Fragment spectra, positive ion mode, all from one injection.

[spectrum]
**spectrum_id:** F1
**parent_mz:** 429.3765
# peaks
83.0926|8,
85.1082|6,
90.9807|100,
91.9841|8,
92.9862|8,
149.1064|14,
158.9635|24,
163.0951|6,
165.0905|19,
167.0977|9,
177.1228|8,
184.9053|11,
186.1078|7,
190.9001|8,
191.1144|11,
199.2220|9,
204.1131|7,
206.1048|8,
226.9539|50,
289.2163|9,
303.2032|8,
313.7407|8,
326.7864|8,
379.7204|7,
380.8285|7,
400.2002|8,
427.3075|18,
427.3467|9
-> The ion is C29H49O2+. This scan alone may not settle the call. Some main peaks are unassigned, so the spectrum may be mixed. It comes off at 546 s.

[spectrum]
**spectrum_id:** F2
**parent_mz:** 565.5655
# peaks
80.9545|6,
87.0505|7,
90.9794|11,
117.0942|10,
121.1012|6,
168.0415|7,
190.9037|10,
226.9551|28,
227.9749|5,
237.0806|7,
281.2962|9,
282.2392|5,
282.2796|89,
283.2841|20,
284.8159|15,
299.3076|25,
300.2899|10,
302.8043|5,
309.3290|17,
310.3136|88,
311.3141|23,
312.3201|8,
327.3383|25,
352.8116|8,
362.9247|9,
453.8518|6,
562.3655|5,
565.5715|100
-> Tentative composition C36H73N2O2+. It comes off at 530 s.

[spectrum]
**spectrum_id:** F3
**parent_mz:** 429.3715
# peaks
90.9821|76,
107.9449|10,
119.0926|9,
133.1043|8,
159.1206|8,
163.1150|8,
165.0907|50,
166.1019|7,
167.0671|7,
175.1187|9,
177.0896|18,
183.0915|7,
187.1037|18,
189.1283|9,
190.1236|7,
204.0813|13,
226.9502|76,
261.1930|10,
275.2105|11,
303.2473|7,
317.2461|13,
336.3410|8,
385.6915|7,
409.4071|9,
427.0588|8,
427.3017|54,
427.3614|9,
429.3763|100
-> The ion is C29H49O2+. This scan alone may not settle the call. Some main peaks are unassigned, so the spectrum may be mixed. It comes off at 545 s.

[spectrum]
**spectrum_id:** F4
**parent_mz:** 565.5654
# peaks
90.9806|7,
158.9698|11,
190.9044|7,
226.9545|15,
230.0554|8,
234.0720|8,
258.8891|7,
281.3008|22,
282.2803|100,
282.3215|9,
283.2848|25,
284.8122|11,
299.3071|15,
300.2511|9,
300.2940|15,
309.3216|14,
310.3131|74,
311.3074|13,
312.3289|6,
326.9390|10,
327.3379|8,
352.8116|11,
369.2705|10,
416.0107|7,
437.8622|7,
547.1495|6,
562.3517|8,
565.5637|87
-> Tentative composition C36H73N2O2+. It comes off at 528 s.
Annotated peaks: m/z 565.5637 precursor; m/z 327.3379 C20H43N2O+; m/z 311.3074 C19H39N2O+; m/z 310.3131 C20H40NO+; m/z 299.3071 C18H39N2O+; m/z 282.2803 C18H36NO+
Structure candidates for C36H72N2O2 [M+H]+, most likely first: N-[2-(hexadecanoylamino)ethyl]octadecanamide, CCCCCCCCCCCCCCCCCC(=O)NCCNC(=O)CCCCCCCCCCCCCCC: 37%; N-[4-(hexadecanoylamino)butyl]hexadecanamide, CCCCCCCCCCCCCCCC(=O)NCCCCNC(=O)CCCCCCCCCCCCCCC: 3%; something else: 60%

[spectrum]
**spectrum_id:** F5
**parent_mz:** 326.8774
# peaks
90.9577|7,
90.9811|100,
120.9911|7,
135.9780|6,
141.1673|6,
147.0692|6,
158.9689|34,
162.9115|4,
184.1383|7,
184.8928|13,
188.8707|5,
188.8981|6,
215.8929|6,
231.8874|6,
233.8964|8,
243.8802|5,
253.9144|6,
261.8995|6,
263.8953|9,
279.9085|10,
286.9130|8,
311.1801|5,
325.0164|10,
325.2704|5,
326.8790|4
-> Probably not a sample metabolite as such: salt cluster ion, C2H4O4Cl2F3Na3K+. This scan alone may not settle the call. It comes off at 542 s.

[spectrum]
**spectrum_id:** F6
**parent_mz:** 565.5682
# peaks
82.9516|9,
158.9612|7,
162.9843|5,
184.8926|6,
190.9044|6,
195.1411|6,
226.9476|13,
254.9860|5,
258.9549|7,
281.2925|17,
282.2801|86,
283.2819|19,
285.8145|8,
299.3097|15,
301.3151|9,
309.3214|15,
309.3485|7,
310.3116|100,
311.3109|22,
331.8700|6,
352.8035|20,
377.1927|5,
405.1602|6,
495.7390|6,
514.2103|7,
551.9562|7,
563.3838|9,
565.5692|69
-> Tentative composition C36H73N2O2+. It comes off at 529 s.
Annotated peaks: m/z 565.5692 precursor; m/z 310.3116 C20H40NO+; m/z 282.2801 C18H36NO+
Structure candidates for C36H72N2O2 [M+H]+, most likely first: N-[2-(hexadecanoylamino)ethyl]octadecanamide, CCCCCCCCCCCCCCCCCC(=O)NCCNC(=O)CCCCCCCCCCCCCCC: 33%; N-[4-(hexadecanoylamino)butyl]hexadecanamide, CCCCCCCCCCCCCCCC(=O)NCCCCNC(=O)CCCCCCCCCCCCCCC: 4%; something else: 63%

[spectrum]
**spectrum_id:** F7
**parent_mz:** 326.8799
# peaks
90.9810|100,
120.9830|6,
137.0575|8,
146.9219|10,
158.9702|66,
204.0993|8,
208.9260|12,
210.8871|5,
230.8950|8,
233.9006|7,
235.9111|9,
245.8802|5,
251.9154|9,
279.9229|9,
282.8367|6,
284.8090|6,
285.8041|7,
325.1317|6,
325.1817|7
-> Probably not a sample metabolite as such: salt cluster ion, C2H4O4Cl2F3Na3K+. This scan alone may not settle the call. It comes off at 546 s.

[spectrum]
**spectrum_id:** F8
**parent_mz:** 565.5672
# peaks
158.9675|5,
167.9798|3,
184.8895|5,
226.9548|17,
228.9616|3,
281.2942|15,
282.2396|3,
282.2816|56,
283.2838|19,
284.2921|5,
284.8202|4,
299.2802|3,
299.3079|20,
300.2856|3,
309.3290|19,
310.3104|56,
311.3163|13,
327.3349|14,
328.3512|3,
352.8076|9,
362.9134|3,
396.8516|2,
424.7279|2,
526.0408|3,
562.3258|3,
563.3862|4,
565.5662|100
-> Tentative composition C36H73N2O2+. It comes off at 532 s.
Annotated peaks: m/z 565.5662 precursor; m/z 327.3349 C20H43N2O+; m/z 310.3104 C20H40NO+; m/z 309.3290 C20H41N2+; m/z 299.3079 C18H39N2O+; m/z 282.2816 C18H36NO+; m/z 281.2942 C18H37N2+
Structure candidates for C36H72N2O2 [M+H]+, most likely first: N-[2-(hexadecanoylamino)ethyl]octadecanamide, CCCCCCCCCCCCCCCCCC(=O)NCCNC(=O)CCCCCCCCCCCCCCC: 32%; N-[4-(hexadecanoylamino)butyl]hexadecanamide, CCCCCCCCCCCCCCCC(=O)NCCCCNC(=O)CCCCCCCCCCCCCCC: 12%; something else: 56%

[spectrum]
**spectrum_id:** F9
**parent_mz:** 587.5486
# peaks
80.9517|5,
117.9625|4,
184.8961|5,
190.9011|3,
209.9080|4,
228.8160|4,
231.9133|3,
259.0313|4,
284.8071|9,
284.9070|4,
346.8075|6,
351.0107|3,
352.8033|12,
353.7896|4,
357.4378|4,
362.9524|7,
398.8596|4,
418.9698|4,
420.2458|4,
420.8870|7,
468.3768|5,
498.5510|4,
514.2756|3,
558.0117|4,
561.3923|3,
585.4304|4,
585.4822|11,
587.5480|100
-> Tentative composition C36H72N2NaO2+. This ion alone may not settle the call. It comes off at 528 s.

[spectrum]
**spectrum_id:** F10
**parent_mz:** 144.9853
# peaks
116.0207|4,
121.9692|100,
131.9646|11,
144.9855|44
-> Tentative composition C5H2N2NaS+. Some main peaks are unassigned, so the spectrum may be mixed. It comes off at 524 s.

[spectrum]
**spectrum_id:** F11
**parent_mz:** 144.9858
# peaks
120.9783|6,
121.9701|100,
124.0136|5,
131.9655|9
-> Likely inorganic or metal-containing ion. This scan alone may not settle the call. It comes off at 505 s.

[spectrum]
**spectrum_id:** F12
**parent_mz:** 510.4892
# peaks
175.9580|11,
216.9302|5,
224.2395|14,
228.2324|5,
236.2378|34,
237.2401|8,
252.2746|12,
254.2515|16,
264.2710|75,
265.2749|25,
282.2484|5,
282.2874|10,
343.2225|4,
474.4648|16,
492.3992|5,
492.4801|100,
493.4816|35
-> C32H64NO3+; most likely C32H63NO3 as [M+H]+. No structure assigned. Class: Sphingolipids. This scan alone may not settle the call. It comes off at 552 s.
Annotated peaks: m/z 492.4801 C32H62NO2+ (loss of H2O); m/z 474.4648 C32H60NO+ (loss of 2 H2O); m/z 236.2378 C16H30N+; m/z 228.2324 C14H30NO+

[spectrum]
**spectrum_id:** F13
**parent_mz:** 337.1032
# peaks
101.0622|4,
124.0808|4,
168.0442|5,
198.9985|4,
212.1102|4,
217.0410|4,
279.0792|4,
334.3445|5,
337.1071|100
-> Tentative composition C18H18NaO5+. This scan alone may not settle the call. It comes off at 537 s.

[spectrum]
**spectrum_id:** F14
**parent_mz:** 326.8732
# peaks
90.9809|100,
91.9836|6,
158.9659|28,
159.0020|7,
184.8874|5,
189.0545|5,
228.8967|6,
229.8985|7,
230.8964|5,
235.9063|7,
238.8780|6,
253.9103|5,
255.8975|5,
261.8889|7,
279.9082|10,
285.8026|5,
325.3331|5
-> Likely inorganic or metal-containing ion. It comes off at 544 s.

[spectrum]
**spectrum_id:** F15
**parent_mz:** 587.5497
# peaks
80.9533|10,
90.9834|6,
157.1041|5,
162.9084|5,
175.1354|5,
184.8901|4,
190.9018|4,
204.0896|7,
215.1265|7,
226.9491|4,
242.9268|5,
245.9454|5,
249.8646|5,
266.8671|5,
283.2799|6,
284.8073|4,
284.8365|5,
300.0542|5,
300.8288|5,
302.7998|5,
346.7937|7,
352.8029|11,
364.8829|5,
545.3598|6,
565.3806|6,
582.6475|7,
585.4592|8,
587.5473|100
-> Tentative composition C36H72N2NaO2+. This ion alone may not settle the call. It comes off at 526 s.

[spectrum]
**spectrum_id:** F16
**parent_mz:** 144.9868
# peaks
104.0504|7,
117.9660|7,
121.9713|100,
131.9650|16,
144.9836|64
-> Likely inorganic or metal-containing ion. It comes off at 506 s.

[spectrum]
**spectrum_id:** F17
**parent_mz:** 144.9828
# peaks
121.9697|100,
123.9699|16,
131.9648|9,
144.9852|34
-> Likely inorganic or metal-containing ion. It comes off at 540 s.

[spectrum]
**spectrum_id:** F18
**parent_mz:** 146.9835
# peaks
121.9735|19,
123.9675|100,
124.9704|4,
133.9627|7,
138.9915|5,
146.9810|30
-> Likely inorganic or metal-containing ion. It comes off at 539 s.

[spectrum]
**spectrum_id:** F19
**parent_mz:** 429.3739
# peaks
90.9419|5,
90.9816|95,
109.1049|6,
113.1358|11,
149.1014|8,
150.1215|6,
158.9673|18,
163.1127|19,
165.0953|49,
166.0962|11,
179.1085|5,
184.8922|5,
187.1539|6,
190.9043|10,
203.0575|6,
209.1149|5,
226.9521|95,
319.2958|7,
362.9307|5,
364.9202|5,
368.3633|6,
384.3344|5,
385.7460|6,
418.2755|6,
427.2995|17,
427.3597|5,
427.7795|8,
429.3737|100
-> Tentative composition C29H49O2+. Some main peaks are unassigned, so the spectrum may be mixed. It comes off at 544 s.

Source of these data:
Sample origin: Homo sapiens
MS platform: impact
Preparation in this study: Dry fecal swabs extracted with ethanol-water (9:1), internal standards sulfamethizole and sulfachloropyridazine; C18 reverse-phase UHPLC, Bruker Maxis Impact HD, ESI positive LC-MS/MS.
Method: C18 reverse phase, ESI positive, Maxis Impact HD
Material: feces
Extract: ethanol-water (9:1)
Clinical group: healthy
Time: day 12
Dataset: Malawi Legume Study
Keywords: Stool, metabolomics
